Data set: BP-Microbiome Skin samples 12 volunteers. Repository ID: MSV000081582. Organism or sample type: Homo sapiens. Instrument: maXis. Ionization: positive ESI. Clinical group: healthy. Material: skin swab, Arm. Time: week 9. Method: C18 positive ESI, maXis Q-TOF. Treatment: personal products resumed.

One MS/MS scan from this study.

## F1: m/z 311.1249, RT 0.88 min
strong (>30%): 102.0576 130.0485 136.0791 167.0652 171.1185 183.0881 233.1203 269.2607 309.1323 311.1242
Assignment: Best ion formula, uncertain: C14H19N2O6+. This scan alone may not settle the call.
